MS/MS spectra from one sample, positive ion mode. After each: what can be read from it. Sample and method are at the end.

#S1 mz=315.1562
(81.0703 6) = C6H9+
(83.0859 5) = C6H11+
(93.0704 4) = C7H9+
(95.0860 10) = C7H11+
(97.0650 6) = C6H9O+
(99.0443 4) = C5H7O2+
(107.0859 5) = C8H11+
(109.1012 8) = C8H13+
(111.0807 7) = C7H11O+
(119.0858 4) = C9H11+
(121.1013 8)
(123.0804 10)
(123.1170 5) = C9H15+
(125.0597 4) = C7H9O2+
(125.0964 4) = C8H13O+
(135.0805 5) = C9H11O+
(137.0961 5)
(153.0908 5) = C9H13O2+
(177.0910 5) = C11H13O2+
(211.1232 4)
(212.1259 5)
(213.1282 4) = C15H17O+
(224.1000 4)
(241.1227 4) = C16H17O2+ (loss of CH7NaO2)
(262.1510 4)
(280.1614 5)
(298.1739 9)
(315.1562 100) = C17H24NaO4+ (precursor)
Assignment: Tentative composition C17H24NaO4+. Elutes at 9.1 min.

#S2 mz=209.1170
(84.9603 100)
(85.9637 11)
(95.0859 14) = C7H11+
(97.0653 11) = C6H9O+
(102.9706 28)
(107.0859 22) = C8H11+
(109.0650 10) = C7H9O+
(111.0443 11) = C6H7O2+ (loss of C6H10O)
(120.9810 10)
(121.1014 25)
(125.0596 10) = C7H9O2+ (loss of C5H8O)
(125.9864 15)
(126.9901 12)
(135.0806 10) = C9H11O+ (loss of C3H6O2)
(135.1171 17) = C10H15+ (loss of C2H2O3)
(137.0961 23)
(139.1116 9) = C9H15O+ (loss of C3H2O2)
(143.9971 25)
(145.0006 16)
(145.1012 11) = C11H13+ (loss of CH2O2 + H2O)
(149.0960 20) = C10H13O+ (loss of C2H4O2)
(153.0547 16) = C8H9O3+ (loss of C4H8)
(153.0911 21) = C9H13O2+ (loss of C3H4O)
(163.1113 16) = C11H15O+ (loss of CH2O2)
(167.1066 13) = C10H15O2+ (loss of C2H2O)
(191.1064 27) = C12H15O2+ (loss of H2O)
(191.1429 12)
(209.1182 44) = C12H17O3+ (precursor)
Assignment: Composition C12H17O3+; not identified further. Elutes at 8.7 min.

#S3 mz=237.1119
(95.0861 37) = C7H11+
(97.0654 24) = C6H9O+
(107.0859 44) = C8H11+
(109.0651 21) = C7H9O+
(109.1015 41) = C8H13+
(111.0807 26) = C7H11O+
(119.0857 34) = C9H11+
(121.1014 58)
(123.0806 66)
(131.0854 20) = C10H11+
(133.1014 22) = C10H13+
(135.0805 26) = C9H11O+
(135.1168 35) = C10H15+
(137.0962 84)
(139.0753 23)
(159.1168 78) = C12H15+ (loss of CH2O4)
(163.1481 59)
(167.1430 29)
(173.1325 24)
(177.0910 76) = C11H13O2+ (loss of C2H4O2)
(177.1272 42)
(179.1066 76) = C11H15O2+ (loss of C2H2O2)
(191.1067 39) = C12H15O2+ (loss of CH2O2)
(191.1430 100)
(195.1380 21)
(219.1023 41) = C13H15O3+ (loss of H2O)
(219.1378 99)
(237.1134 60) = C13H17O4+ (precursor)
Assignment: Composition C13H17O4+; not identified further. Elutes at 8.8 min.

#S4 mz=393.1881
(93.0707 4) = C7H9+
(95.0858 5) = C7H11+
(97.0652 5) = C6H9O+
(99.0445 4) = C5H7O2+
(109.0652 6) = C7H9O+
(121.1012 7)
(123.0421 10) = C5H8NaO2+
(123.0806 10)
(135.0805 6) = C9H11O+
(137.0579 9) = C6H10NaO2+
(139.0760 4)
(149.0234 8) = C8H5O3+
(150.0269 9)
(151.0283 5)
(163.0732 4) = C8H12NaO2+
(179.0674 4) = C8H12NaO3+
(223.0938 4) = C10H16NaO4+
(235.0952 4) = C11H16NaO4+
(279.1207 19) = C13H20NaO5+
(293.1355 4) = C14H22NaO5+
(317.1732 4) = C17H26NaO4+ (loss of C2H4O3)
(321.1311 15) = C15H22NaO6+ (loss of C4H8O)
(329.1276 5)
(333.1679 12) = C17H26NaO5+ (loss of C2H4O2)
(333.2050 4)
(335.1825 7) = C17H28NaO5+ (loss of C2H2O2)
(375.2182 6)
(393.1879 100) = C19H30NaO7+ (precursor)
Assignment: Tentative composition C19H30NaO7+. Elutes at 8.3 min.

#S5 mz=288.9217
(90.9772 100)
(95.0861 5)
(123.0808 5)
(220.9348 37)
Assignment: Reads as inorganic or metal-containing ion. A better scan would help confirm this. Elutes at 8.4 min.

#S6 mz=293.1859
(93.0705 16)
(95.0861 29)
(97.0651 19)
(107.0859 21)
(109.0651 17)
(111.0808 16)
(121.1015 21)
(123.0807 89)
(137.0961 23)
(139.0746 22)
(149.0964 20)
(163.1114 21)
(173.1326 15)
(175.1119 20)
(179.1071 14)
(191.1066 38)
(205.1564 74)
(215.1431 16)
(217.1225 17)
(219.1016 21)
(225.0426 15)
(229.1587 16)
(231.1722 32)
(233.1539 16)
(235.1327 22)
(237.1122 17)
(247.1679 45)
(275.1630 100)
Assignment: Fragments with one fitting formula: 173.1326 C13H17+, 149.0964 C10H13O+, 111.0808 C7H11O+, 109.0651 C7H9O+, 107.0859 C8H11+, 97.0651 C6H9O+, 95.0861 C7H11+, 93.0705 C7H9+. Elutes at 8.0 min.

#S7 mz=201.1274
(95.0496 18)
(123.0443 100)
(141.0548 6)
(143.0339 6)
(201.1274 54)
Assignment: Tentative composition C14H17O+. Much of the strong signal is not assigned to this ion. Elutes at 8.6 min.

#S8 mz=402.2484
(81.0707 11) = C6H9+
(93.0705 15) = C7H9+
(95.0861 28) = C7H11+
(97.0653 66) = C6H9O+
(99.0446 66) = C5H7O2+
(99.0809 11) = C6H11O+
(107.0860 17) = C8H11+
(109.0651 28) = C7H9O+
(109.1016 26) = C8H13+
(111.0808 36) = C7H11O+
(113.0601 13) = C6H9O2+
(115.0758 12) = C6H11O2+
(123.0807 65)
(125.0965 13) = C8H13O+
(135.0809 13) = C9H11O+
(137.0967 19)
(139.0754 100)
(153.0913 31) = C9H13O2+
(155.0705 11) = C8H11O3+
(155.1070 25) = C9H15O2+
(165.0909 12) = C10H13O2+
(169.0863 16) = C9H13O3+
(179.1064 21) = C11H15O2+
(183.1019 12) = C10H15O3+
(197.0816 11) = C10H13O4+
(197.1182 16) = C11H17O3+
(211.1329 16) = C12H19O3+
(349.2380 13)
Assignment: Tentative composition C20H36NO7+. Elutes at 8.2 min.

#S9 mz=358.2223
(95.0860 43) = C7H11+
(97.0652 87) = C6H9O+
(99.0445 13) = C5H7O2+
(107.0860 13) = C8H11+
(109.0653 20) = C7H9O+
(109.1016 46) = C8H13+
(111.0808 20) = C7H11O+
(113.0601 25) = C6H9O2+
(119.0859 10) = C9H11+
(121.1016 16)
(123.0806 100)
(127.0756 11) = C7H11O2+
(137.0963 24)
(139.0755 33)
(141.0913 22) = C8H13O2+
(153.0914 11) = C9H13O2+
(155.1067 39) = C9H15O2+
(159.1174 11) = C12H15+
(165.0910 16) = C10H13O2+
(169.0861 23) = C9H13O3+
(179.1065 14) = C11H15O2+
(195.1019 16) = C11H15O3+
(237.1488 17) = C14H21O3+
(245.1542 10) = C16H21O2+
(263.1635 17)
(277.1800 19) = C17H25O3+ (loss of CH7NO3)
(281.1394 13) = C15H21O5+ (loss of C3H11NO)
(323.1860 20) = C18H27O5+ (loss of H2O + NH3)
Assignment: Likely formula C18H28O6 ([M+NH4]+, ion C18H32NO6+). Elutes at 8.0 min.

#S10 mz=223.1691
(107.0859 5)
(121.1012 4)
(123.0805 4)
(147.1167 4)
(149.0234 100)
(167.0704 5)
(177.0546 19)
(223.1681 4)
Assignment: Composition C14H23O2+; not identified further. Much of the strong signal is not assigned to this ion. Elutes at 9.0 min.

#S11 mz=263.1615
(93.0702 2) = C7H9+
(95.0859 2) = C7H11+
(107.0857 2) = C8H11+
(109.0651 2) = C7H9O+
(109.1014 4) = C8H13+
(119.0858 2) = C9H11+
(121.1014 2)
(123.0806 18)
(123.1168 2) = C9H15+
(127.1119 1) = C8H15O+
(133.1012 2) = C10H13+
(135.0805 2) = C9H11O+
(137.0958 2)
(139.0755 2)
(145.1010 1) = C11H13+
(149.1325 1) = C11H17+
(159.1168 1) = C12H15+
(161.0968 1) = C11H13O+
(175.1124 1) = C12H15O+ (loss of C2H9NaO2)
(181.0859 3)
(187.1485 2) = C14H19+ (loss of H5NaO3)
(202.9888 2)
(203.1068 2)
(205.1207 4) = C11H18NaO2+ (loss of C3H6O)
(217.1588 1)
(245.1177 2)
(245.1535 3)
(263.1617 100) = C14H24NaO3+ (precursor)
Assignment: Likely formula C14H24O3 ([M+Na]+, ion C14H24NaO3+). This ion alone may not settle the call. Elutes at 8.6 min.

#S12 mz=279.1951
(80.9485 8)
(95.0861 9) = C7H11+
(107.0857 9) = C8H11+
(109.1014 14) = C8H13+
(111.0807 8) = C7H11O+
(121.0651 11) = C8H9O+
(121.1014 12)
(123.0805 33)
(125.0962 9) = C8H13O+
(133.1014 10) = C10H13+
(135.0803 7) = C9H11O+
(137.0961 9)
(159.1170 9) = C12H15+
(161.0961 32) = C11H13O+
(163.1117 26) = C11H15O+
(177.0910 38) = C11H13O2+
(177.1267 12)
(179.1067 21) = C11H15O2+
(203.1062 10)
(203.1432 7) = C14H19O+ (loss of C3H8O2)
(205.0859 10)
(219.0570 15)
(221.1537 8) = C14H21O2+ (loss of C3H6O)
(233.1537 8) = C15H21O2+ (loss of C2H6O)
(235.1691 52) = C15H23O2+ (loss of C2H4O)
(237.1492 8) = C14H21O3+ (loss of C3H6)
(261.1484 100)
(279.1930 21) = C17H27O3+ (precursor)
Assignment: Likely formula C17H26O3 ([M+H]+, ion C17H27O3+). Elutes at 9.1 min.

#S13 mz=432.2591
(83.0497 71) = C5H7O+
(89.0603 30) = C4H9O2+
(95.0860 29) = C7H11+
(97.0654 45) = C6H9O+
(99.0445 40) = C5H7O2+
(101.0602 31) = C5H9O2+
(107.0857 22) = C8H11+
(109.0649 31) = C7H9O+
(111.0807 41) = C7H11O+
(113.0599 42) = C6H9O2+
(121.1015 23)
(123.0805 58)
(133.0862 21) = C6H13O3+
(137.0961 35)
(149.0966 19) = C10H13O+
(153.0909 35) = C9H13O2+
(155.1069 22) = C9H15O2+
(169.0860 35) = C9H13O3+
(179.1065 24) = C11H15O2+
(195.1018 38) = C11H15O3+
(203.1274 71) = C10H19O4+
(223.0966 52) = C12H15O4+
(297.1689 26)
(313.1641 25) = C16H25O6+
(315.1798 31) = C16H27O6+
(341.1593 100)
(359.1699 39) = C17H27O8+ (loss of C4H11N)
(397.2157 34)
Assignment: Likely formula C21H34O8 ([M+NH4]+, ion C21H38NO8+). Elutes at 8.6 min.

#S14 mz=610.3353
(86.0969 14) = C5H12N+
(125.0000 7) = C2H6O4P+
(184.0733 100) = C5H15NO4P+
(610.3345 10) = C28H53NO11P+ (precursor)
Assignment: A weak lead: PS 22:1;O, C28H52NO11P, [M+H]+. A better scan would help confirm this. Elutes at 8.8 min.

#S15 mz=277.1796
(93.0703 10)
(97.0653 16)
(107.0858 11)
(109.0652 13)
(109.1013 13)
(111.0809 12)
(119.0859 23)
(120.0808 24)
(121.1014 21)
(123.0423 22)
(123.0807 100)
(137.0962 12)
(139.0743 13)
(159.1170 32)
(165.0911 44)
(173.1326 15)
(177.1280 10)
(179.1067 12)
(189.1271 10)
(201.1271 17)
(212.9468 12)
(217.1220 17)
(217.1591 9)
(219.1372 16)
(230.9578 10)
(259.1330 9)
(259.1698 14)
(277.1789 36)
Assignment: Losses from the precursor: H2O to 259.1698. Tentative formulas, best first: C17H25O3+ (score 0.90, explains 77%). If C17H25O3+: fragments: 259.1698 C17H23O2+, 217.1591 C15H21O+, 217.1220 C14H17O2+, 201.1271 C14H17O+, 189.1271 C13H17O+, 179.1067 C11H15O2+, 177.1280 C12H17O+, 173.1326 C13H17+, 165.0911 C10H13O2+, 159.1170 C12H15+, 119.0859 C9H11+, 111.0809 C7H11O+, 109.1013 C8H13+, 109.0652 C7H9O+, 107.0858 C8H11+, 97.0653 C6H9O+, 93.0703 C7H9+. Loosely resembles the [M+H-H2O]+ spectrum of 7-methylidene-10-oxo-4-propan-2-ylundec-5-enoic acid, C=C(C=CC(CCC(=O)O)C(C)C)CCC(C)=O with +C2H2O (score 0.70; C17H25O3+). Elutes at 7.6 min.

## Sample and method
Acquired on: Q Exactive
Sample: run type: blank; method: IODA acquisition, positive mode
Title: IODA Seawater Metabolomics from California Redtide 2020
MassIVE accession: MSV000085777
